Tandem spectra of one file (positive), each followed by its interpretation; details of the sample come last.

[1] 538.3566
339.2713	45
321.2630	34	C21H37S+
229.1594	14	C16H21O+
167.0896	19
166.0878	100	C9H12NO2+
164.0753	67	C6H14NO2S+
147.1170	23	C11H15+
121.1013	13	C9H13+
120.0801	71
104.0527	15	C4H10NS+
Assignment: Best ion formula, uncertain: C30H52NO5S+. Class: Steroids and steroid derivatives. (p = 0.80). Retention time: 5.9 min.
Ranked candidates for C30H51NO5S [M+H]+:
COC(=O)C(CCSC)NC(=O)CCC(C)C1CCC2C3C(O)CC4CC(O)CCC4(C)C3CCC12C: 0.35
CSCCCC(NC(=O)CCC(C)C1CCC2C3CCC4CC(O)CCC4(C)C3CC(O)C12C)C(=O)O (in silico): 0.06
none of these: 0.59

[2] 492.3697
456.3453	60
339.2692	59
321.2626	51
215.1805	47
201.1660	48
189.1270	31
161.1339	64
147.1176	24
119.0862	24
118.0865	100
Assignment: Tentatively Val-UDCA, CC(C)C(NC(=O)CCC(C)C1CCC2C3C(O)CC4CC(O)CCC4(C)C3CCC12C)C(=O)O or a related isomer (C29H49NO5, [M+H]+). Retention time: 5.9 min.

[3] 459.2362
415.1723	14	C21H28NaO7+ loss of C3H8
373.1896	7
372.1960	12	C22H28O5+•
371.1829	100	C20H28NaO5+ loss of C4H8O2
313.1436	14	C17H22NaO4+
259.0594	52	C12H12NaO5+
201.0281	10
184.8913	7
171.9686	5
113.0563	5
Assignment: Best ion formula, uncertain: C24H36NaO7+. (p = 0.76). Retention time: 6.7 min.

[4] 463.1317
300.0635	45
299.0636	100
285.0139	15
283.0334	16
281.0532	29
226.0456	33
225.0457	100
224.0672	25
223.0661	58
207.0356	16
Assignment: Formula: undetermined. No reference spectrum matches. Retention time: 6.8 min.

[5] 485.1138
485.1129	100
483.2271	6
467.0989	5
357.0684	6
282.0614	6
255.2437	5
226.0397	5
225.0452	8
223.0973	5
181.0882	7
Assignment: Best ion formula, uncertain: C23H21F3N2NaO3S+. Another ion of the same compound would help confirm this. Retention time: 6.8 min.

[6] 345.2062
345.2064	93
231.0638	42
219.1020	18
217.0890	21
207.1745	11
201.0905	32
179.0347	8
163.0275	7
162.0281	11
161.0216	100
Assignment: Best ion formula, uncertain: C21H29O4+. This scan alone may not settle the call. Retention time: 6.8 min.

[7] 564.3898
456.3493	74	C29H46NO3+
454.3318	50	C29H44NO3+
339.2689	89
321.2600	70
215.1796	50	C16H23+
175.1519	38
161.1328	55	C12H17+
149.1322	38	C11H17+
118.0853	100
116.0708	90	C5H10NO2+
Assignment: Best ion formula, uncertain: C32H54NO7+. (p = 0.79). Retention time: 6.4 min.

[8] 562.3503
562.3526	100	precursor
545.3401	5
544.3367	6
419.9801	3
414.7167	3
396.2895	10
334.0713	3
188.0699	28	C9H11NNaO2+
109.1009	3	C8H13+
80.9464	3
Assignment: Best ion formula, uncertain: C33H49NNaO5+. (p = 0.88). Retention time: 6.2 min.
Ranked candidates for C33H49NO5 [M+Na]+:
Phenylalanine conjugated chenodeoxycholic acid, CC(CCC(=O)NC(Cc1ccccc1)C(=O)O)C1CCC2C3C(O)CC4CC(O)CCC4(C)C3CCC12C: 0.21
CC(CCC(=O)NC(CC(=O)O)c1ccccc1)C1CCC2C3C(O)CC4CC(O)CCC4(C)C3CCC12C: 0.11
none of these: 0.68

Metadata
MS platform: maXis
Method: maXis Q-ToF LC-MS/MS
Material: synthetic conjugated bile acid mixture (bile acids CA, CDCA, DCA, HDCA, UDCA, muricholic acids with amino acids)
Run type: standard
Data set: Synthetic Conjugated Bile Acid Mixtures qtof
Tags: bile acids, synthesis, standards
